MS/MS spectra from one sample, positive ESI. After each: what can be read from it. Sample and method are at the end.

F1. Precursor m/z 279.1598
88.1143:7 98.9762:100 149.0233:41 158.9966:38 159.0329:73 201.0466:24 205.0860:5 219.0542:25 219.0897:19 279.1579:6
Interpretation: Probably not a sample metabolite as such: calcium adduct ion, CaC10H27N2O4+. Eluted at 7.6 min.

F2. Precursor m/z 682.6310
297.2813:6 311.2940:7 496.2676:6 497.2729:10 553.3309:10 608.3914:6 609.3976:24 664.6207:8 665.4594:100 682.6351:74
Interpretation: Best ion formula, uncertain: C42H84NO5+. Some main peaks are unassigned, so the spectrum may be mixed. Eluted at 7.5 min.

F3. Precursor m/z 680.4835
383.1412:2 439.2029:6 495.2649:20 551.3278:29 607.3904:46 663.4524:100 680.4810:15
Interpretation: Likely Tris(2,4-di-tert-butylphenyl)phosphate, CC(C)(C)c1ccc(OP(=O)(Oc2ccc(C(C)(C)C)cc2C(C)(C)C)Oc2ccc(C(C)(C)C)cc2C(C)(C)C)c(C(C)(C)C)c1 (C42H63O4P, [M+NH4]+). Likely class: Organic phosphoric acids and derivatives. Eluted at 7.6 min.
Possible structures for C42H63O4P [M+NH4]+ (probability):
  Tris(2,4-di-tert-butylphenyl)phosphate, CC(C)(C)c1ccc(OP(=O)(Oc2ccc(C(C)(C)C)cc2C(C)(C)C)Oc2ccc(C(C)(C)C)cc2C(C)(C)C)c(C(C)(C)C)c1: 0.73
  tris(3,5-ditert-butylphenyl) phosphate, CC(C)(C)c1cc(OP(=O)(Oc2cc(C(C)(C)C)cc(C(C)(C)C)c2)Oc2cc(C(C)(C)C)cc(C(C)(C)C)c2)cc(C(C)(C)C)c1: 0.04
  something else: 0.23
Peak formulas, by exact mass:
  439.2029 = C26H32O4P+
  495.2649 = C30H40O4P+
  551.3278 = C34H48O4P+
  607.3904 = C38H56O4P+ loss of C4H11N
  663.4524 = C42H64O4P+ loss of NH3
  680.4810 = precursor

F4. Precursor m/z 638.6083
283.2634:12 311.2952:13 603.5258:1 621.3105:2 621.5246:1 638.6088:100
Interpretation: Best ion formula, uncertain: C40H80NO4+. Eluted at 7.5 min.
Peak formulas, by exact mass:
  283.2634 = C18H35O2+
  311.2952 = C20H39O2+
  638.6088 = precursor

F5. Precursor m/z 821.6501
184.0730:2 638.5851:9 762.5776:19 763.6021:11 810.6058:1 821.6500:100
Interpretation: Probably SM 41:2;O2, C46H91N2O6P, as [M+Na]+. Eluted at 7.5 min.
Peak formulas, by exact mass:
  762.5776 = C43H82NNaO6P+ loss of C3H9N
  763.6021 = C44H85NaO6P+ loss of C2H6N2
  821.6500 = precursor

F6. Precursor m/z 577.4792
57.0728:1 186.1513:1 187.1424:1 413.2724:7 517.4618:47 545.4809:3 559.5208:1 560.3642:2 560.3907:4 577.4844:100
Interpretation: Best ion formula, uncertain: C34H66NaO5+. Eluted at 7.5 min.

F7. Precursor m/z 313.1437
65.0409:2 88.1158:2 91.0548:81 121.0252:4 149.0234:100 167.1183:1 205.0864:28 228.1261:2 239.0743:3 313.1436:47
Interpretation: Likely Benzyl butyl phthalate, CCCCOC(=O)c1ccccc1C(=O)OCc1ccccc1 or a close isomer (C19H20O4, [M+H]+). Likely class: Benzene and substituted derivatives. Eluted at 7.6 min.
Possible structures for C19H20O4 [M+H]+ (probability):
  Benzyl butyl phthalate, CCCCOC(=O)c1ccccc1C(=O)OCc1ccccc1: 0.45
  something else: 0.55
Peak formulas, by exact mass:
  91.0548 = C7H7+
  149.0234 = C8H5O3+
  205.0864 = C12H13O3+
  313.1436 = precursor

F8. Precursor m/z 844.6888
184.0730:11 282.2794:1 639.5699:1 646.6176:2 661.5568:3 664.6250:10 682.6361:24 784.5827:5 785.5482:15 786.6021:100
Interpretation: Ion formula C48H94NO10+; adduct and structure open. Eluted at 7.5 min.

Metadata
Species: Rattus norvegicus
Strain: low capacity runner (LCR)
Material: plasma
Time: 14 week of age
Method: RP LC-QTOF
Sex: Male
Treatment: untrained control
Title: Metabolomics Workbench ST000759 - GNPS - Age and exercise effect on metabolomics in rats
